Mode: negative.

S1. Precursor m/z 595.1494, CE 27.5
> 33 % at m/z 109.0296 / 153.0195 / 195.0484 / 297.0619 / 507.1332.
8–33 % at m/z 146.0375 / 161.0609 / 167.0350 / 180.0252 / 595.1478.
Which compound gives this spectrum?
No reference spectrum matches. Ranked ion formulas (unconfirmed): C27H31O13S- 0.24. Fragments with one fitting formula: 109.0296 C6H5O2-.

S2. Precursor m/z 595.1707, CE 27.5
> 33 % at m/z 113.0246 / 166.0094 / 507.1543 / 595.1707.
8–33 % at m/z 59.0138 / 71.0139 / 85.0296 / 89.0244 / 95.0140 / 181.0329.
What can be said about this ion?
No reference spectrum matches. No confident formula. Fragments with one fitting formula: 113.0246 C5H5O3-, 95.0140 C5H3O2-, 89.0244 C3H5O3-, 85.0296 C4H5O2-, 71.0139 C3H3O2-, 59.0138 C2H3O2-. Commonly read as 113.0246 (hexuronic acid or hexose fragment), though other structures fit.

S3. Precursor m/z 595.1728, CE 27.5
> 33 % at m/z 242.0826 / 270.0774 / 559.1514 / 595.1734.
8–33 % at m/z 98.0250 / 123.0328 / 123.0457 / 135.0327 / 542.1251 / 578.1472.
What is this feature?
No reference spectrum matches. Ranked ion formulas (unconfirmed): C33H27N2O9- 0.78. The first would be C33H28N2O9 as [M-H]-. Under C33H27N2O9-: main product ions: 578.1472 C33H24NO9-, 559.1514 C33H23N2O7-, 542.1251 C33H20NO7-, 270.0774 C15H12NO4-, 242.0826 C14H12NO3-, 123.0457 C7H7O2-, 98.0250 C4H4NO2-. Mass differences fit NH3 to 578.1472, 2 H2O to 559.1514.

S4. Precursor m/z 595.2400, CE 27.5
> 33 % at m/z 59.0138 [C2H3O2-] / 164.9830 / 269.0456 [C15H9O5-] / 329.1761 [C20H25O4-].
8–33 % at m/z 65.0033 [C4HO-] / 136.9880 / 271.0610 [C15H11O5-] / 389.1977 [C22H29O6-] / 551.2502 [C28H39O11- (loss of CO2)].
≤ 8 % at m/z 243.0661 [C14H11O4-].
What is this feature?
Tentative composition C29H39O13-. Estimated probability 0.84.

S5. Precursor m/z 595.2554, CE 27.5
> 33 % at m/z 595.2555 [precursor].
8–33 % at m/z 284.0331 [C15H8O6-•] / 337.0727 [C19H13O6-] / 395.1508 [C23H23O6-].
≤ 8 % at m/z 117.0345 [C8H5O-] / 298.0482 [C16H10O6-•] / 309.0409 [C17H9O6-] / 311.0565 [C17H11O6-] / 324.0645 [C18H12O6-•] / 367.1195 [C21H19O6-].
Which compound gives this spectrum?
Tentative composition C33H39O10-. Estimated probability 0.60.

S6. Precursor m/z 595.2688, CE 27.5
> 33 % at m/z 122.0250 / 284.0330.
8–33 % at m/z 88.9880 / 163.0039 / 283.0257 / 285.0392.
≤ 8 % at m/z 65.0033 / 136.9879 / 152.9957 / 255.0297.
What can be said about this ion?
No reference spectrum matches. Ranked ion formulas (unconfirmed): C29H43N2O9S- 0.14.

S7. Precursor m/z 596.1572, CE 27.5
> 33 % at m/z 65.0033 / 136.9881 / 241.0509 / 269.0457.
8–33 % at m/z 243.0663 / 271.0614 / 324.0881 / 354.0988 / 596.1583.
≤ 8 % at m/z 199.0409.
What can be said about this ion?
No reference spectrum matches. Ranked ion formulas (unconfirmed): C21H30N3O17- 0.14.

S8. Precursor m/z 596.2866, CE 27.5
> 33 % at m/z 117.0559 [C5H9O3-] / 122.0249 [C6H4NO2-].
8–33 % at m/z 59.0138 [C2H3O2-] / 141.0559 [C7H9O3-] / 159.0664 [C7H11O4-].
≤ 8 % at m/z 99.0452 [C5H7O2-].
Annotation?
Tentative composition C33H42NO9-. Estimated probability 0.64.
Structure candidates for C33H43NO9 [M-H]-, most likely first: CC(=O)OC(C(=O)OC1C(OC(=O)c2cccnc2)C2(C)C(C)=CCCC2C(C)(CCC2=CC(=O)OC2)C1(C)O)C(C)C: 14%; none of these: 86%

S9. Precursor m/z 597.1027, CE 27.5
> 33 % at m/z 164.9829 / 269.0456 [C15H9O5-] / 270.0494 / 313.0722 [C17H13O6-].
8–33 % at m/z 65.0033 [C4HO-] / 136.9881 / 165.9873 / 271.0569 / 283.0256 / 298.0487 [C16H10O6-•].
Annotation?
Tentative composition C26H26ClO14-. Estimated probability 0.51.

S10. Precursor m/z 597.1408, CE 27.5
> 33 % at m/z 243.0658 [C14H11O4-] / 271.0611 [C15H11O5-] / 565.1147 [C32H21O10- (loss of CH4O)].
8–33 % at m/z 124.0167 [C6H4O3-•] / 201.9908 / 285.9756 / 313.9701 / 418.0326 / 522.0982 [C30H18O9-•] / 537.1196 [C31H21O9- (loss of C2H4O2)].
What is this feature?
Tentative composition C33H25O11-. Estimated probability 0.58.

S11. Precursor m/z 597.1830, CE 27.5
> 33 % at m/z 357.0981 [C19H17O7-] / 387.1085 [C20H19O8-].
8–33 % at m/z 165.0195 [C8H5O4-] / 167.0351 [C8H7O4-] / 180.0430 [C9H8O4-•] / 195.0666 [C10H11O4-] / 209.0457 [C10H9O5-] / 225.0771 [C11H13O5-] / 417.1193 [C21H21O9-] / 477.1404 [C23H25O11-].
What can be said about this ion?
Tentatively Phloretin + C-Hex, C-Hex, O=C(CCc1ccc(O)cc1)c1c(O)c(C2OC(CO)C(O)C(O)C2O)c(O)c(C2OC(CO)C(O)C(O)C2O)c1O (C27H34O15, [M-H]-). Estimated probability 0.52.
Structure candidates for C27H34O15 [M-H]-, most likely first: Phloretin + C-Hex, C-Hex, O=C(CCc1ccc(O)cc1)c1c(O)c(C2OC(CO)C(O)C(O)C2O)c(O)c(C2OC(CO)C(O)C(O)C2O)c1O: 52%; none of these: 48%

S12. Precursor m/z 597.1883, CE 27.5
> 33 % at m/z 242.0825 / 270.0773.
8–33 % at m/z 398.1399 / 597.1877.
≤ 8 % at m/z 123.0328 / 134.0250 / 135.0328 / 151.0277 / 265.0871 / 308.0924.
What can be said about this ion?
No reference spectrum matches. Ranked ion formulas (unconfirmed): C33H29N2O9- 0.69. The first would be C33H30N2O9 as [M-H]-. Under C33H29N2O9-: main product ions: 398.1399 C25H20NO4-, 308.0924 C18H14NO4-, 270.0773 C15H12NO4-, 265.0871 C17H13O3-, 242.0825 C14H12NO3-, 134.0250 C7H4NO2-.

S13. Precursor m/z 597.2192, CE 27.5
> 33 % at m/z 59.0138 [C2H3O2-] / 71.0138 [C3H3O2-] / 89.0245 [C3H5O3-] / 177.0194 [C9H5O4-] / 179.0352 [C9H7O4-] / 192.0430 [C10H8O4-•] / 207.0664 [C11H11O4-] / 209.0821 [C11H13O4-].
8–33 % at m/z 101.0245 [C4H5O3-] / 194.0585 [C10H10O4-•].
Best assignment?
Tentatively COc1cc(C(O)C(CO)Oc2c(OC)cc(C=CCOC3OC(CO)C(O)C(O)C3O)cc2OC)cc(OC)c1O or a related isomer (C28H38O14, [M-H]-). Estimated probability 0.51.

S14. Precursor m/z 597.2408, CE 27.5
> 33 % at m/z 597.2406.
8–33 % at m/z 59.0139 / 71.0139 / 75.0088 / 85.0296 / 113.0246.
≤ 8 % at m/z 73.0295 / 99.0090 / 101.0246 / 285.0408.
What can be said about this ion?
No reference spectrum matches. Ranked ion formulas (unconfirmed): C25H41O16- 0.72; C36H38O6P- 0.25. Under C25H41O16-: main product ions: 285.0408 C15H9O6-, 113.0246 C5H5O3-, 101.0246 C4H5O3-, 99.0090 C4H3O3-, 85.0296 C4H5O2-, 75.0088 C2H3O3-, 73.0295 C3H5O2-, 71.0139 C3H3O2-, 59.0139 C2H3O2-.

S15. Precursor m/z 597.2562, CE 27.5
> 33 % at m/z 59.0138 [C2H3O2-] / 305.2122 [C19H29O3-].
8–33 % at m/z 71.0139 [C3H3O2-] / 73.0296 [C3H5O2-] / 85.0296 [C4H5O2-] / 101.0244 [C4H5O3-] / 449.2544 [C25H37O7-] / 467.2643 [C25H39O8-] / 509.2754 [C27H41O9- (loss of C2O4)] / 553.2680 [C28H41O11- (loss of CO2)].
Best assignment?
Tentative composition C29H41O13-. Estimated probability 0.89.

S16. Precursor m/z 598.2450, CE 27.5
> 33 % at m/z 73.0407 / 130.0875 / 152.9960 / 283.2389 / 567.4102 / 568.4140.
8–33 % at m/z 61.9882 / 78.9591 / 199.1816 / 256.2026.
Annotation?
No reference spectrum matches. No confident formula. Fragments with one fitting formula: 130.0875 C6H12NO2-, 73.0407 C2H5N2O-.

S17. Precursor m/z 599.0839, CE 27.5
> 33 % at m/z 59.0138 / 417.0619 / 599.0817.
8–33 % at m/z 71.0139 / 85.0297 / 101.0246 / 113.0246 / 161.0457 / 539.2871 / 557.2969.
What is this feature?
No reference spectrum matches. No confident formula. Fragments with one fitting formula: 161.0457 C6H9O5-, 113.0246 C5H5O3-, 101.0246 C4H5O3-, 85.0297 C4H5O2-, 71.0139 C3H3O2-, 59.0138 C2H3O2-.

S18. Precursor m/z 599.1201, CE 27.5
> 33 % at m/z 329.0668 [C17H13O7-] / 407.1253.
8–33 % at m/z 123.0089 / 164.9837 / 197.0611 [C13H9O2-] / 241.0874 [C15H13O3-] / 267.0664 [C16H11O4-] / 269.0453 [C15H9O5-] / 285.0770 [C16H13O5-] / 433.1045.
Identity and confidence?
Tentative composition C32H23O12-. Estimated probability 0.65.

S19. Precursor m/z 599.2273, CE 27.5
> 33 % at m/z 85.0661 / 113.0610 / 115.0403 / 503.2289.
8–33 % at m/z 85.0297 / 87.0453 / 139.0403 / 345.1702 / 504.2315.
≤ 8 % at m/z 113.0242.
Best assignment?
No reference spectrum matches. No confident formula. Fragments with one fitting formula: 139.0403 C7H7O3-, 115.0403 C5H7O3-, 113.0610 C6H9O2-, 113.0242 C5H5O3-, 87.0453 C4H7O2-, 85.0661 C5H9O-, 85.0297 C4H5O2-.

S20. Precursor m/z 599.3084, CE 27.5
> 33 % at m/z 59.0139 [C2H3O2-].
8–33 % at m/z 71.0139 [C3H3O2-] / 85.0296 [C4H5O2-] / 101.0246 [C4H5O3-] / 113.0246 [C5H5O3-] / 161.0458 [C6H9O5-] / 539.2864 [C28H43O10- (loss of C2H4O2)] / 557.2968 [C28H45O11- (loss of C2H2O)].
≤ 8 % at m/z 73.0295 [C3H5O2-] / 143.0352 [C6H7O4-].
What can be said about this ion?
Tentative composition C30H47O12-. Estimated probability 0.55.

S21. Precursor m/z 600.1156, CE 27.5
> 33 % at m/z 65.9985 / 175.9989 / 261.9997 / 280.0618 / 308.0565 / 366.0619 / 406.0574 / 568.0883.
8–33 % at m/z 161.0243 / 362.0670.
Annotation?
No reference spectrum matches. Ranked ion formulas (unconfirmed): C31H22NO12- 0.66. The first would be C31H23NO12 as [M-H]-. Under C31H22NO12-: fragments: 568.0883 C30H18NO11-, 406.0574 C21H12NO8-, 366.0619 C19H12NO7-, 362.0670 C20H12NO6-, 308.0565 C17H10NO5-, 280.0618 C16H10NO4-, 161.0243 C9H5O3-, 65.9985 C3NO-.

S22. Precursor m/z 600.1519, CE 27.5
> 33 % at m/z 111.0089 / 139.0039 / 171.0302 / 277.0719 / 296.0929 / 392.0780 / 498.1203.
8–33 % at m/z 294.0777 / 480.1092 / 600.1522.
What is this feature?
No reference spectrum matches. Ranked ion formulas (unconfirmed): C32H26NO11- 0.65. The first would be C32H27NO11 as [M-H]-. Under C32H26NO11-: peaks explained: 498.1203 C28H20NO8-, 480.1092 C28H18NO7-, 392.0780 C21H14NO7-, 296.0929 C17H14NO4-, 294.0777 C17H12NO4-, 277.0719 C14H13O6-, 171.0302 C7H7O5-, 111.0089 C5H3O3-.

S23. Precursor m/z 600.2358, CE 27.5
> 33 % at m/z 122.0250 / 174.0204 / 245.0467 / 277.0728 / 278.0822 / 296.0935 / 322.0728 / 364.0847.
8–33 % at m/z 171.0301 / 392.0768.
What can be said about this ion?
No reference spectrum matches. Ranked ion formulas (unconfirmed): C33H34N3O8- 0.19. Fragments with one fitting formula: 171.0301 C7H7O5-.

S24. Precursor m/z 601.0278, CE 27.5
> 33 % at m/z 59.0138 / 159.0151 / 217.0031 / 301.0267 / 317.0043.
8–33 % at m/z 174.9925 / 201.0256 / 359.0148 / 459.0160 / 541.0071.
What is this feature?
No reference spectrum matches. No confident formula. Mass differences fit C2H4O2 to 541.0071. Fragments with one fitting formula: 59.0138 C2H3O2-.

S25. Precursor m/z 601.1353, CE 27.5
> 33 % at m/z 271.0613 [C15H11O5-].
8–33 % at m/z 124.0166 / 243.0661 [C14H11O4-].
≤ 8 % at m/z 139.0038 / 152.0118 / 213.0559 [C13H9O3-] / 253.0509 [C15H9O4-] / 273.0772 [C15H13O5-] / 317.0671 [C16H13O7-] / 601.1361 [precursor].
Best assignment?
Tentative composition C32H25O12-. Estimated probability 0.86.

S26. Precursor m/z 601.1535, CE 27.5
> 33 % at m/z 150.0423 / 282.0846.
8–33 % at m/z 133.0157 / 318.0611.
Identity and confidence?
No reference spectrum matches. No confident formula.

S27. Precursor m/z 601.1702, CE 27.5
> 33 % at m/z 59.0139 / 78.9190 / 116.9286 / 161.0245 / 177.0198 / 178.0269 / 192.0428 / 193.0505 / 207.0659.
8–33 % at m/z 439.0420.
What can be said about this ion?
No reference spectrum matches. No confident formula. Fragments with one fitting formula: 59.0139 C2H3O2-.

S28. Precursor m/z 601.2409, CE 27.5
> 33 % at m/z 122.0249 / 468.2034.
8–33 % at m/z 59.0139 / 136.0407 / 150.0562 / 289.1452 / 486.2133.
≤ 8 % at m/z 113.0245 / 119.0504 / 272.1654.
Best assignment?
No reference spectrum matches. Ranked ion formulas (unconfirmed): C30H37N2O11- 0.29. Fragments with one fitting formula: 113.0245 C5H5O3-, 59.0139 C2H3O2-.

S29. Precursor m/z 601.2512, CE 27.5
> 33 % at m/z 123.0454 [C7H7O2-] / 167.0351 [C8H7O4-] / 601.2506 [precursor].
8–33 % at m/z 91.0190 / 108.0219 / 152.0118 / 311.0778 [C14H15O8-].
≤ 8 % at m/z 59.0138 [C2H3O2-] / 71.0138 [C3H3O2-] / 209.0458 [C10H9O5-].
What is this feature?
Tentative composition C28H41O14-. Estimated probability 0.58.

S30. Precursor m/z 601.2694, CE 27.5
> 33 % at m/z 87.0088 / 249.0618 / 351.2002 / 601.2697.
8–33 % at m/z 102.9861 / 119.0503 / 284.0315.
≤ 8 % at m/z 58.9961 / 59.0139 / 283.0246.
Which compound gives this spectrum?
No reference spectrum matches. Ranked ion formulas (unconfirmed): C29H45O11S- 0.69. The first would be C29H46O11S as [M-H]-. Under C29H45O11S-: main product ions: 351.2002 C20H31O3S-, 249.0618 C9H13O8-, 119.0503 C8H7O-, 102.9861 C3H3O2S-, 87.0088 C3H3O3-, 59.0139 C2H3O2-, 58.9961 C2H3S-.

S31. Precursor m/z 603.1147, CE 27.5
> 33 % at m/z 59.0139 [C2H3O2-] / 122.0253 / 285.0410 [C15H9O6-].
8–33 % at m/z 113.0246 [C5H5O3-] / 116.9288 / 123.0286 / 133.0296 [C8H5O2-] / 337.2385 / 483.2941 / 559.3100.
What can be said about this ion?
Tentative composition C31H23O13-. Likely class: Flavonoids. Estimated probability 0.83.

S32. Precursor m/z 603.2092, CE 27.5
> 33 % at m/z 59.0139 [C2H3O2-] / 71.0139 [C3H3O2-] / 339.1240 [C20H19O5-].
8–33 % at m/z 73.0296 [C3H5O2-] / 89.0245 [C3H5O3-] / 101.0245 [C4H5O3-] / 113.0247 [C5H5O3-] / 309.0777 [C18H13O5-] / 324.1015 [C19H16O5-•] / 403.0753.
Which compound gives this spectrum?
Tentative composition C30H35O13-. Estimated probability 0.75.

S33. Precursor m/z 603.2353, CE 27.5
> 33 % at m/z 78.9589 / 96.9604 / 121.0298 [C7H5O2-] / 122.0248 [C6H4NO2- (piece *OC(=O)c1cccnc1)] / 265.1467 [C18H19NO-•] / 443.1631 [C26H23N2O5-] / 464.1102 [C25H20O9-•].
8–33 % at m/z 67.9041 / 177.9303.
Which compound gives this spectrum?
Likely Scutebarbatine A, CC1=CCCC2C1(C)C(OC(=O)c1cccnc1)C(OC(=O)c1cccnc1)C(C)(O)C2(C)C=CC1=CC(=O)OC1 (C32H34N2O7, [M+HCOO]-). Estimated probability 0.70.
Structure candidates for C32H34N2O7 [M+HCOO]-, most likely first: Scutebarbatine A, CC1=CCCC2C1(C)C(OC(=O)c1cccnc1)C(OC(=O)c1cccnc1)C(C)(O)C2(C)C=CC1=CC(=O)OC1: 70%; none of these: 30%

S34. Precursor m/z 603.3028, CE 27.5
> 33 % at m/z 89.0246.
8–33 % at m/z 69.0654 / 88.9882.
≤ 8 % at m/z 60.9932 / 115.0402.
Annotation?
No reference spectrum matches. No confident formula. Fragments with one fitting formula: 115.0402 C5H7O3-, 89.0246 C3H5O3-. Commonly read as 89.0246 (lactate), though other structures fit.

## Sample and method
Source given for the study: Scutellaria barbata
MS platform: Q Exactive
Dataset: Reference metabolome of Scutellaria barbata, several tissues, redundant spectra removed
